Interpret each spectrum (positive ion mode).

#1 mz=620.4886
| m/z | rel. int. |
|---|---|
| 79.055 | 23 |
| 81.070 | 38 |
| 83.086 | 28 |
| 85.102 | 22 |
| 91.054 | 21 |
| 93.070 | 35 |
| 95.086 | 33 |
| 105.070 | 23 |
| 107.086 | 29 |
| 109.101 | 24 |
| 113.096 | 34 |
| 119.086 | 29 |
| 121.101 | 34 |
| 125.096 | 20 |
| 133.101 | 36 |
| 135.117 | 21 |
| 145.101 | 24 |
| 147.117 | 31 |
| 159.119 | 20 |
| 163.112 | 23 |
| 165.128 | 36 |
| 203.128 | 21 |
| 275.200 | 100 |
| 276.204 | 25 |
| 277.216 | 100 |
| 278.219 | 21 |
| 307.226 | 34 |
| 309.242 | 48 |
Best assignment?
Ion formula probably C37H66NO6+. This ion alone may not settle the call. Elutes at 6.0 min.

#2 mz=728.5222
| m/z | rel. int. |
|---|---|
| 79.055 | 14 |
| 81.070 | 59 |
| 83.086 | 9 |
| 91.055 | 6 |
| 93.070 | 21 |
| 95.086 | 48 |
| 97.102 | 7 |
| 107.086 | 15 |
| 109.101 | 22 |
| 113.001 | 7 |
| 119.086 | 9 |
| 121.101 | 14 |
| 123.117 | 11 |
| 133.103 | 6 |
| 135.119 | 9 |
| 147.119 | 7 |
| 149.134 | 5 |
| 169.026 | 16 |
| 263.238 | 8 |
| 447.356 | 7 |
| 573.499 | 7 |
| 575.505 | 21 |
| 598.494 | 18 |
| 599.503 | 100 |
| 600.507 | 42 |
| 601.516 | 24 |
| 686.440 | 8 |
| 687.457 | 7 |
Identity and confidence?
[M+NH4]+ of C40H71O8P; probably CCCCCC=CCC=CCCCCCCCC(=O)OCC(COP(=O)(O)OC)OC(=O)CCCCCCCC=CCC=CCCCCC or a near isomer. Elutes at 6.0 min.
Ranked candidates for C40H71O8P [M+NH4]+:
CCCCCC=CCC=CCCCCCCCC(=O)OCC(COP(=O)(O)OC)OC(=O)CCCCCCCC=CCC=CCCCCC, p=71%
CCC=CCC=CCC=CCCCCCCCCCC(=O)OC(COC(=O)CCCCCCCC=CCCCCCC)COP(=O)(O)OC, p=3%
other, p=26%

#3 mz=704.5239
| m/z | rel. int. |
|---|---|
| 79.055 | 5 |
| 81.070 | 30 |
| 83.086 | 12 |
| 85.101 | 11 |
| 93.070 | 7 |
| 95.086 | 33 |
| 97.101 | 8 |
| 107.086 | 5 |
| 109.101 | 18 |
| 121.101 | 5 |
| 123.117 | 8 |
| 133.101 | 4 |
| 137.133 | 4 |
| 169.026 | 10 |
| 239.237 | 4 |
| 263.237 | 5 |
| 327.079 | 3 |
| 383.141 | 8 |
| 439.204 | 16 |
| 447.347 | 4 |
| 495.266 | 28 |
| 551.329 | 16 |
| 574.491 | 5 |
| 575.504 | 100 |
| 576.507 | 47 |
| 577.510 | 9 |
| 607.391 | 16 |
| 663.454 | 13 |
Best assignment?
Ion C38H75NO8P+, likely [M+NH4]+ of C38H71O8P; structure open. Elutes at 6.0 min.
Ranked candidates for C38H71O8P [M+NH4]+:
CCCCCC=CCC=CCCCCCCCC(=O)OC(COC(=O)CCCCCCCCCCCCCCC)COP(=O)(O)OC, p=30%
CCCCCC=CCC=CCCCCCCCC(=O)OCC(COP(=O)(O)OC)OC(=O)CCCCCCCCCCCCCCC (in silico), p=4%
other, p=66%

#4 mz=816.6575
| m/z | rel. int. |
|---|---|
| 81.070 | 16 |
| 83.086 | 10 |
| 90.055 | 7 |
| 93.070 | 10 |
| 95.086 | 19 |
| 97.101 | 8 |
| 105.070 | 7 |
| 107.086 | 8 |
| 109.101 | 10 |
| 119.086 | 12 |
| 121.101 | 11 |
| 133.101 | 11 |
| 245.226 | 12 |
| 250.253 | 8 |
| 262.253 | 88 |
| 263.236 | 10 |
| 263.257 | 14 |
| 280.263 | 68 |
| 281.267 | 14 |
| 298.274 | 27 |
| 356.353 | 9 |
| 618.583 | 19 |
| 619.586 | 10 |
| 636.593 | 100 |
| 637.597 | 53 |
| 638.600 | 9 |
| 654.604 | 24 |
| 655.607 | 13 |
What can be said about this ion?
Ion C46H90NO10+, likely [M+H]+ of C46H89NO10; structure open. Elutes at 6.0 min.

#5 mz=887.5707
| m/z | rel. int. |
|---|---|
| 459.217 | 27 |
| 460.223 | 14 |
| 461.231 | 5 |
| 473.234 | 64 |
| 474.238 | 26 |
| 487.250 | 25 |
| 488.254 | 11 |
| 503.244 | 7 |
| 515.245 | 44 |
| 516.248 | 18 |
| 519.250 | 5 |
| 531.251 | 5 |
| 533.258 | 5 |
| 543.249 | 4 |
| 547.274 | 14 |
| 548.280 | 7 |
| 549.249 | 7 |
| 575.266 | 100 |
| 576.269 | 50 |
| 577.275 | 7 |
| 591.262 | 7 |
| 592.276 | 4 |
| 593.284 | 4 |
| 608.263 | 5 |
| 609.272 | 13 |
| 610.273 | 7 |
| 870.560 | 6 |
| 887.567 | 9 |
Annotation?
Ion formula probably C55H75N4O6+. Elutes at 6.0 min.

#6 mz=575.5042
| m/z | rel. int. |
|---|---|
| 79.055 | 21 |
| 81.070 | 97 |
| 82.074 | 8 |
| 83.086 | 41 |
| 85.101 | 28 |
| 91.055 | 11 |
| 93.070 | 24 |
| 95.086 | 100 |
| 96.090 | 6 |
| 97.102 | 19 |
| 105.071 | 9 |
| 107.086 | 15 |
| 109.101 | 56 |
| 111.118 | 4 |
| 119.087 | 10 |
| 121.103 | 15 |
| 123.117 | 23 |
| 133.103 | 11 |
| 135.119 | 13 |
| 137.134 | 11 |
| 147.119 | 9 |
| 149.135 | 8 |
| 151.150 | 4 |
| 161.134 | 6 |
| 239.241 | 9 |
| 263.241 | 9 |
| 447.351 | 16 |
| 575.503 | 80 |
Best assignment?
Ion formula probably C37H67O4+. The call may need more than this one scan. Elutes at 6.0 min.

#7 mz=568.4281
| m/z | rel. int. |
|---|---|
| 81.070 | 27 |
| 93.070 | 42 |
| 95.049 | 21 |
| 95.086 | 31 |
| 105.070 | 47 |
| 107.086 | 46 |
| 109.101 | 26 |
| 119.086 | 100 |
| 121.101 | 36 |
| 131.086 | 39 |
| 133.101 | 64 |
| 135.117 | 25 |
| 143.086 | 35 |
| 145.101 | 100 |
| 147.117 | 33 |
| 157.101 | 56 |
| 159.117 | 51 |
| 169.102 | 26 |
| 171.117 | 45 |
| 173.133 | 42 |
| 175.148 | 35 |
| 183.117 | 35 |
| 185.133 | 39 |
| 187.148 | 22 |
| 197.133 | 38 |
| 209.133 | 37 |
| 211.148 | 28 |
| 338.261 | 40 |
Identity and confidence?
Ranked ion formulas (unconfirmed): C36H59NO2P+ (score 0.15, explains 100%). Small ions: 145.101 C11H13+, 133.101 C10H13+, 119.086 C9H11+. Elutes at 6.0 min.

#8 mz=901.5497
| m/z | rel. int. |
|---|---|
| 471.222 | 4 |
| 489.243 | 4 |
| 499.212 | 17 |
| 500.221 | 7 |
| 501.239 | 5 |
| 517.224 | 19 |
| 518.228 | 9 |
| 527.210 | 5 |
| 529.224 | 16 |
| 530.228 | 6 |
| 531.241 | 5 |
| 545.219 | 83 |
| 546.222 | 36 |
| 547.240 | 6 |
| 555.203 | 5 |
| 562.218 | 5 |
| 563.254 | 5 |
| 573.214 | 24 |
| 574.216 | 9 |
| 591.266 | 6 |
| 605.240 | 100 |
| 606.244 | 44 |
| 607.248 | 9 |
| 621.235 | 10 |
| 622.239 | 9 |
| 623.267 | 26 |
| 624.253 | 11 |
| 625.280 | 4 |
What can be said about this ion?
Ion C55H73N4O7+, likely [M+H]+ of C55H72N4O7; structure open. A better scan would help confirm this. Elutes at 6.0 min.
Ranked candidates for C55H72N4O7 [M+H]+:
C=Cc1c(C)c2cc3nc(c4c5[nH]c(cc6nc(cc1[nH]2)C(C=O)=C6CC)c(C)c5C(=O)C4(O)C(=O)OC)C(CCC(=O)OCC=C(C)CCCC(C)CCCC(C)CCCC(C)C)C3C, p=18%
other, p=82%

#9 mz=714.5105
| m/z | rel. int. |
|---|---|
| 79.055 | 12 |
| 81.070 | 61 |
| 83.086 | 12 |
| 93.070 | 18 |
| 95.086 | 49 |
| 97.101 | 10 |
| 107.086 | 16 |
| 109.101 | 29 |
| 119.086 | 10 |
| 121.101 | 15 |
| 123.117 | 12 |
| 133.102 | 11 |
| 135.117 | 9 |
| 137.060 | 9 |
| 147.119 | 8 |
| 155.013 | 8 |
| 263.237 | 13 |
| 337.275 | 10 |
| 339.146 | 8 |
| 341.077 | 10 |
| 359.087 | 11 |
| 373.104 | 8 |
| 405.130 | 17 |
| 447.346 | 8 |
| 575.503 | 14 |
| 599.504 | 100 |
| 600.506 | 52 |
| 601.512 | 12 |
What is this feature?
Ion formula probably C39H73NO8P+. Elutes at 6.0 min.

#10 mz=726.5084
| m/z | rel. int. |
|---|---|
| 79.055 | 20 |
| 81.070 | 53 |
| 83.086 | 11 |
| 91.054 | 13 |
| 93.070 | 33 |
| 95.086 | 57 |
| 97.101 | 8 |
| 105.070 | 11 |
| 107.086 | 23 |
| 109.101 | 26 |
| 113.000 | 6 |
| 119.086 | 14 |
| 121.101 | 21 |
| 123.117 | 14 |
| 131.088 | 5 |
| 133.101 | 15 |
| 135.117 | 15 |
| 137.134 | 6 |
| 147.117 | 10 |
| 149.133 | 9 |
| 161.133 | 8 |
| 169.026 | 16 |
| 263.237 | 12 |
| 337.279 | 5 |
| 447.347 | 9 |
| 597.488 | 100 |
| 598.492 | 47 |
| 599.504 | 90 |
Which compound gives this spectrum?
Tentatively CCC=CCC=CCC=CCCCCCCCC(=O)OC(COC(=O)CCCCCCCC=CCC=CCCCCC)COP(=O)(O)OC or a related isomer (C40H69O8P, [M+NH4]+). Class: Glycerophospholipids. Elutes at 6.1 min.
Ranked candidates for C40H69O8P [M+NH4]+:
CCC=CCC=CCC=CCCCCCCCC(=O)OC(COC(=O)CCCCCCCC=CCC=CCCCCC)COP(=O)(O)OC, p=64%
CCC=CCC=CCC=CCCCCCCCCCC(=O)OC(COC(=O)CCCCCCCC=CCC=CCCC)COP(=O)(O)OC, p=4%
other, p=32%

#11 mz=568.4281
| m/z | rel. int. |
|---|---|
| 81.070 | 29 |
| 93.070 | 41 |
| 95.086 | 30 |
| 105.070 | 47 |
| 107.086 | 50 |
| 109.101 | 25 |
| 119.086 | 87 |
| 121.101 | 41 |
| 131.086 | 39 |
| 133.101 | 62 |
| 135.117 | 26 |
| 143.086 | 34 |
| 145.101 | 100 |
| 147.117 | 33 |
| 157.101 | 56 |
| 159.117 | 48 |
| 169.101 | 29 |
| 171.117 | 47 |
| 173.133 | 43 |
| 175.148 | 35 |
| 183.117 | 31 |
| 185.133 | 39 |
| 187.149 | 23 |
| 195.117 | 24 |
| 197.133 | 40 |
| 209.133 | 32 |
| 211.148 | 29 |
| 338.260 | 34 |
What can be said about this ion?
Ranked ion formulas (unconfirmed): C36H59NO2P+ (score 0.15, explains 100%). Small ions: 145.101 C11H13+, 133.101 C10H13+, 119.086 C9H11+. Elutes at 6.1 min.

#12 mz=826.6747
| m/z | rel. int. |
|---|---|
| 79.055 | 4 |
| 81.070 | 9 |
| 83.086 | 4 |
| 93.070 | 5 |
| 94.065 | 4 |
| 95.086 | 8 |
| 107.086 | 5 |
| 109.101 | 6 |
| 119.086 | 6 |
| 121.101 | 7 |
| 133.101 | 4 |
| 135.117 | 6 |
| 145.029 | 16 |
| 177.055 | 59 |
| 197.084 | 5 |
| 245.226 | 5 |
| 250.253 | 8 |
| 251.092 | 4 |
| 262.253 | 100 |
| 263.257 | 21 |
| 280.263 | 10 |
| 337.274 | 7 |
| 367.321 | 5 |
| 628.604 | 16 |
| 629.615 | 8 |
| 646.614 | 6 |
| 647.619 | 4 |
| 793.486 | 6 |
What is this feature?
Ion C48H92NO9+, likely [M+H]+ of C48H91NO9; structure open. Elutes at 6.1 min.

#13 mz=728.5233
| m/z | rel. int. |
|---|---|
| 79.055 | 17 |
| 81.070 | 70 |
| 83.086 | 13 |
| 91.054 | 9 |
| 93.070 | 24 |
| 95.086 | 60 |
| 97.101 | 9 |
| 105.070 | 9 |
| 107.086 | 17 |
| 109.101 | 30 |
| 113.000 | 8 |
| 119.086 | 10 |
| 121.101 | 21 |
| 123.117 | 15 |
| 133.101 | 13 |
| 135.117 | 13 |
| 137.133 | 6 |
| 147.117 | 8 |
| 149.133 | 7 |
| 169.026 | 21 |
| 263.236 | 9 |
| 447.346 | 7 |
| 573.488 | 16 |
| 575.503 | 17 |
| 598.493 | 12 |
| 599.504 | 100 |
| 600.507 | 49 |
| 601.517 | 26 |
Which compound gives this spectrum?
Ion formula probably C40H75NO8P+. Elutes at 6.1 min.

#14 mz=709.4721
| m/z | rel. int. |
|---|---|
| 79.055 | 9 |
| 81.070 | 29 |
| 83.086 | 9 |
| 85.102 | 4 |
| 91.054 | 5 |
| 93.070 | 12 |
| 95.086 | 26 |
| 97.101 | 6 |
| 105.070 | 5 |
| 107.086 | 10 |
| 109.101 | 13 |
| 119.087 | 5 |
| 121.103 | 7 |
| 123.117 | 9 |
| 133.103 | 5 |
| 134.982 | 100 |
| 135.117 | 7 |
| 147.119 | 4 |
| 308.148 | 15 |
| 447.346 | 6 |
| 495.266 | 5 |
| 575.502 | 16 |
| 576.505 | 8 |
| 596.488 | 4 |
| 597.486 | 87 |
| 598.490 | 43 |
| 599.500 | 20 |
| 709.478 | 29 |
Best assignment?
Small ions: 109.101 C8H13+, 95.086 C7H11+, 81.070 C6H9+. Elutes at 6.2 min.

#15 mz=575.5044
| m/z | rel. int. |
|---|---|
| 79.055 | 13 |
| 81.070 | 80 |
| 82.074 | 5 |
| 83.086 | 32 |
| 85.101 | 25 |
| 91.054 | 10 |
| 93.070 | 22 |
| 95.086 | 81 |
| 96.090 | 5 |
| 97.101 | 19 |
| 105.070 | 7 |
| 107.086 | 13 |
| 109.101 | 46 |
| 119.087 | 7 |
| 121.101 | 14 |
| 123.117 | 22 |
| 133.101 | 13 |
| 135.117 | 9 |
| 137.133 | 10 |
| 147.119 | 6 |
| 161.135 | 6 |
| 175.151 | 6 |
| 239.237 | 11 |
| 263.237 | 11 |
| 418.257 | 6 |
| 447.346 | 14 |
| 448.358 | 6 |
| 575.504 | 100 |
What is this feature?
Ion formula probably C37H67O4+. The call may need more than this one scan. Elutes at 6.2 min.

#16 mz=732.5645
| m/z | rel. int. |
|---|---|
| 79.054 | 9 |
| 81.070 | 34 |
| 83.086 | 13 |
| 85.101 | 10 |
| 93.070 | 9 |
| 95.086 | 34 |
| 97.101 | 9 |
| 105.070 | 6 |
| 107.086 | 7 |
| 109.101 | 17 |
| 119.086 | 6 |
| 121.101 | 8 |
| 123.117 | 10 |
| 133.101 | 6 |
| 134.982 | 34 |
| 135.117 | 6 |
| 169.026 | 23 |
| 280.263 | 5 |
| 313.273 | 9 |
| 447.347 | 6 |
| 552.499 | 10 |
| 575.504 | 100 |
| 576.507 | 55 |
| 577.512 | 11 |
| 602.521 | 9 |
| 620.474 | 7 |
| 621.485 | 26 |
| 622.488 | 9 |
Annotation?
Small ions: 109.101 C8H13+, 95.086 C7H11+, 81.070 C6H9+. Elutes at 6.2 min.

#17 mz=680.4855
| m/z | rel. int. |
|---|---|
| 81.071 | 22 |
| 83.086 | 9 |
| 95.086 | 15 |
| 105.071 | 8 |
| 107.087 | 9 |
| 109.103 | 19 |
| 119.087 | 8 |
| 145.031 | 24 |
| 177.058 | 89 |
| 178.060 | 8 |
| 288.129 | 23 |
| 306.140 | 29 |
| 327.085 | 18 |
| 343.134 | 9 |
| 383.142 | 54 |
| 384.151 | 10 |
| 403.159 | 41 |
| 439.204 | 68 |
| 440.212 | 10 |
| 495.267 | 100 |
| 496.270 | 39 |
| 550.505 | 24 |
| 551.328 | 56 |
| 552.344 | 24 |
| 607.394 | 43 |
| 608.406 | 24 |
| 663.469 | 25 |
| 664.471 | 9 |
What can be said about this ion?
Small ions: 95.086 C7H11+. Elutes at 6.2 min.

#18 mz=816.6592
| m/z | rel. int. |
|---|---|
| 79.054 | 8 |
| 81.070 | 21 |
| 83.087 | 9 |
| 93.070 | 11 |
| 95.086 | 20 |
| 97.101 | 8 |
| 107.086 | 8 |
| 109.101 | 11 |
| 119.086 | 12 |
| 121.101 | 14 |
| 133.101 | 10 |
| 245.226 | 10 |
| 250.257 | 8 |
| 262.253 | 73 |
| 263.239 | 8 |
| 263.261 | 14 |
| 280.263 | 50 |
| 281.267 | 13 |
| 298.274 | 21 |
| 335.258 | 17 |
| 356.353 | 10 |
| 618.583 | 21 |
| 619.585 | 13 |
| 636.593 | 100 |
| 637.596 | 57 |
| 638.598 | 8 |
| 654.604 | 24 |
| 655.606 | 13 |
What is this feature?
Assigned ions: 654.604 C40H80NO5+, 636.593 C40H78NO4+, 280.263 C18H34NO+, 262.253 C18H32N+. Ion C46H90NO10+, likely [M+H]+ of C46H89NO10; structure open. Elutes at 6.2 min.

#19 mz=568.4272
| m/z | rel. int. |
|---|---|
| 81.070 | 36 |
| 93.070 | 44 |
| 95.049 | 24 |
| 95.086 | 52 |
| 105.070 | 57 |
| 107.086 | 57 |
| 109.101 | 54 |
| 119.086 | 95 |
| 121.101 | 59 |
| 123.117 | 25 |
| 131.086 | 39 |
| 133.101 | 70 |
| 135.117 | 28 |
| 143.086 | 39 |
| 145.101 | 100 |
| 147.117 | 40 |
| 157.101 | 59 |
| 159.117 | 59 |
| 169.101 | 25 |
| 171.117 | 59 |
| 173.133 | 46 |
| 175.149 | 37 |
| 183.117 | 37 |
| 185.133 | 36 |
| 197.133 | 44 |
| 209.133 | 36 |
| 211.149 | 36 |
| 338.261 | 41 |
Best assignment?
Ranked ion formulas (unconfirmed): C36H59NO2P+ (score 0.13, explains 100%). Small ions: 145.101 C11H13+, 133.101 C10H13+, 119.086 C9H11+. Elutes at 6.2 min.

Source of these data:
Organism: Zea mays
MS platform: Q-Exactive
Preparation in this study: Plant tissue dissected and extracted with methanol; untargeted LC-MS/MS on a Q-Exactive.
Material: corn plant tissue
Extract: methanol
Treatment: untreated control
Title: Corn-Bacillus Interaction V
